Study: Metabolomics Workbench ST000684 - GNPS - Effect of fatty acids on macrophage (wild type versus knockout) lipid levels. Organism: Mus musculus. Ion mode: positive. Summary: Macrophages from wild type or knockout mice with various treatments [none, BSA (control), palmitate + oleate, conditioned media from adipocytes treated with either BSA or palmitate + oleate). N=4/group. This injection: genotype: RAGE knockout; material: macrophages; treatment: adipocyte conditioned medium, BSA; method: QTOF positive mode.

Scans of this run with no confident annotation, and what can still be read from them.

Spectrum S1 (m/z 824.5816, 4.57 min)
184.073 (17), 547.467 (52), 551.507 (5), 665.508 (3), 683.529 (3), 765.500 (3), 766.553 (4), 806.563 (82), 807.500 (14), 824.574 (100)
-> Likely the lipid PC 38:5;O (C46H82NO9P, [M+H]+).
Peak formulas, by exact mass: m/z 824.574 C46H83NO9P+ precursor; m/z 806.563 C46H81NO8P+ (loss of H2O); m/z 184.073 C5H15NO4P+

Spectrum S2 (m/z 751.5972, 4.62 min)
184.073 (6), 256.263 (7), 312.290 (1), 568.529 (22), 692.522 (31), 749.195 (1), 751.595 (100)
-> A weak lead: SM 35:0;O4, C40H83N2O8P, [M+H]+.
Peak formulas, by exact mass: m/z 751.595 C40H84N2O8P+ precursor; m/z 692.522 C37H75NO8P+ (loss of C3H9N); m/z 568.529 C35H70NO4+; m/z 256.263 C16H34NO+; m/z 184.073 C5H15NO4P+

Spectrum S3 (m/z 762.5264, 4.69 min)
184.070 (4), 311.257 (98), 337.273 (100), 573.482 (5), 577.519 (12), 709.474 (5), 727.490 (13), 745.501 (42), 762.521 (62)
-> Ion formula probably C40H77NO10P+.
Peak formulas, by exact mass: m/z 762.521 C40H77NO10P+ precursor; m/z 745.501 C40H74O10P+ (loss of NH3); m/z 727.490 C40H72O9P+ (loss of H2O + NH3); m/z 709.474 C40H70O8P+ (loss of 2 H2O + NH3); m/z 577.519 C37H69O4+; m/z 337.273 C21H37O3+; m/z 311.257 C19H35O3+

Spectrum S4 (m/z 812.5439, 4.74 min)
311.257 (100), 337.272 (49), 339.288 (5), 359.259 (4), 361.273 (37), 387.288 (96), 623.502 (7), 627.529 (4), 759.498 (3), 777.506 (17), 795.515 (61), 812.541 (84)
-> Ion formula probably C44H79NO10P+.
Peak formulas, by exact mass: m/z 812.541 C44H79NO10P+ precursor; m/z 795.515 C44H76O10P+ (loss of NH3); m/z 777.506 C44H74O9P+ (loss of H2O + NH3); m/z 387.288 C25H39O3+; m/z 361.273 C23H37O3+; m/z 339.288 C21H39O3+; m/z 337.272 C21H37O3+; m/z 311.257 C19H35O3+

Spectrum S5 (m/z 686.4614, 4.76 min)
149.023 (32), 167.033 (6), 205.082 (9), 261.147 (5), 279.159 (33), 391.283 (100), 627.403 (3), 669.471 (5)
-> Ion formula probably C40H64NO8+. Another ion of the same compound would help confirm this.
Peak formulas, by exact mass: m/z 391.283 C24H39O4+; m/z 279.159 C16H23O4+; m/z 261.147 C16H21O3+; m/z 167.033 C8H7O4+; m/z 149.023 C8H5O3+

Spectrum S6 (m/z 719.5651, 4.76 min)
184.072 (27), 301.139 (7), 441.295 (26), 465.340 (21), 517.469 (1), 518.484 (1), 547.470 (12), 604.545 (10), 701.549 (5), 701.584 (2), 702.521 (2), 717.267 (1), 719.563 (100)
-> Ion C39H80N2O7P+, likely [M+H]+ of C39H79N2O7P; structure open. A better scan would help confirm this.
Peak formulas, by exact mass: m/z 719.563 C39H80N2O7P+ precursor; m/z 441.295 C21H46O7P+; m/z 184.072 C5H15NO4P+

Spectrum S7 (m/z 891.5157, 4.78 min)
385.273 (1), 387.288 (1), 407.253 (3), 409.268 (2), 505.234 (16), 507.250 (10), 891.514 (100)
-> Ion formula probably C50H77NaO10P+.
Peak formulas, by exact mass: m/z 891.514 C50H77NaO10P+ precursor; m/z 385.273 C25H37O3+

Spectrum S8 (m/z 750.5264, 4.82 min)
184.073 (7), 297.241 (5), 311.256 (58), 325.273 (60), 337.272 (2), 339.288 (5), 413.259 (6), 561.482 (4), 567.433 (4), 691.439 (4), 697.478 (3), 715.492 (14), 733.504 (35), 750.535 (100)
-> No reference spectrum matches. Tentative formulas, best first: C39H77NO10P+ (score 0.45, explains 89%).

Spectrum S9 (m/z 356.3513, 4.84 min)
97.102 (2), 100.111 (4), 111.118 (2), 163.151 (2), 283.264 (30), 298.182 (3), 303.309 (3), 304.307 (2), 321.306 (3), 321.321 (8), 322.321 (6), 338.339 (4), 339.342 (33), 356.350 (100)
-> Ion formula C22H46NO2+; adduct and structure open.
Possible structures for C22H45NO2 [M+H]+ (probability): 2-(diethylamino)ethyl hexadecanoate, CCCCCCCCCCCCCCCC(=O)OCCN(CC)CC (0.16); 2-(2-hydroxybutan-2-yl)octadecanamide, CCCCCCCCCCCCCCCCC(C(N)=O)C(C)(O)CC (0.05); something else (0.79)
Peak formulas, by exact mass: m/z 356.350 C22H46NO2+ precursor; m/z 338.339 C22H44NO+ (loss of H2O); m/z 283.264 C18H35O2+ (loss of C4H11N); m/z 100.111 C6H14N+

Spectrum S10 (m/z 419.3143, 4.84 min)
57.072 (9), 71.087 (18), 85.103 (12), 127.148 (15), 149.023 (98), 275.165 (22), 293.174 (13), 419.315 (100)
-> Likely Diisononyl phthalate, CC(C)CCCCCCOC(=O)c1ccccc1C(=O)OCCCCCCC(C)C or a close isomer (C26H42O4, [M+H]+).
Possible structures for C26H42O4 [M+H]+ (probability): Diisononyl phthalate, CC(C)CCCCCCOC(=O)c1ccccc1C(=O)OCCCCCCC(C)C (0.76); Bis(3,5,5-trimethylhexyl) phthalate, CC(CCOC(=O)c1ccccc1C(=O)OCCC(C)CC(C)(C)C)CC(C)(C)C (0.08); something else (0.16)
Peak formulas, by exact mass: m/z 419.315 C26H43O4+ precursor; m/z 293.174 C17H25O4+; m/z 275.165 C17H23O3+; m/z 149.023 C8H5O3+; m/z 127.148 C9H19+

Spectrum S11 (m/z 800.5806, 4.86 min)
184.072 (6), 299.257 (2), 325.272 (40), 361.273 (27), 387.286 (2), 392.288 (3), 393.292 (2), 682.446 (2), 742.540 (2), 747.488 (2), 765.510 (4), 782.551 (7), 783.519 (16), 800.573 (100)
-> Ion formula probably C42H84NNaO9P+. Another ion of the same compound would help confirm this.
Peak formulas, by exact mass: m/z 800.573 C42H84NNaO9P+ precursor; m/z 361.273 C23H37O3+; m/z 299.257 C18H35O3+

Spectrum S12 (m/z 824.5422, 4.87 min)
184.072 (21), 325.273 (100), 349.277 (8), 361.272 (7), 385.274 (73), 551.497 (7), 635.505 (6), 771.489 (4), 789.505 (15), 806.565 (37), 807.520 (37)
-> Ion C45H79NO10P+, likely [M+H]+ of C45H78NO10P; structure open. Likely class: Glycerophospholipids.
Peak formulas, by exact mass: m/z 807.520 C45H76O10P+ (loss of NH3); m/z 789.505 C45H74O9P+ (loss of H2O + NH3); m/z 385.274 C25H37O3+; m/z 361.272 C23H37O3+; m/z 325.273 C20H37O3+; m/z 184.072 C5H15NO4P+

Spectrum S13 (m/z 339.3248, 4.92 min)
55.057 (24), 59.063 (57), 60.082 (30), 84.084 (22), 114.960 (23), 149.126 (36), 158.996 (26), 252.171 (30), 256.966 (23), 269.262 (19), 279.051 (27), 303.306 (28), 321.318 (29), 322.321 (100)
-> Ion formula C22H43O2+; adduct and structure open.

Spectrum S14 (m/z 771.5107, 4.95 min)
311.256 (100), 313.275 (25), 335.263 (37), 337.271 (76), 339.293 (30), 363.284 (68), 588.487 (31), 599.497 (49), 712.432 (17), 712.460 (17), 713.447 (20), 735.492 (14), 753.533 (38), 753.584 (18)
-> Ion formula probably C42H76O10P+. A better scan would help confirm this.

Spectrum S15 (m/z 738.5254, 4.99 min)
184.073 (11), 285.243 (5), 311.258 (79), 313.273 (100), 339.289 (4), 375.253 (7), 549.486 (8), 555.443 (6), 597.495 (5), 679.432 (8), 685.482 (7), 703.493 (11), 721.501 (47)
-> Ion formula probably C38H77NO10P+.
Peak formulas, by exact mass: m/z 721.501 C38H74O10P+ (loss of NH3); m/z 703.493 C38H72O9P+ (loss of H2O + NH3); m/z 685.482 C38H70O8P+ (loss of 2 H2O + NH3); m/z 555.443 C36H59O4+; m/z 549.486 C35H65O4+; m/z 375.253 C23H35O4+; m/z 313.273 C19H37O3+; m/z 311.258 C19H35O3+; m/z 285.243 C17H33O3+; m/z 184.073 C5H15NO4P+
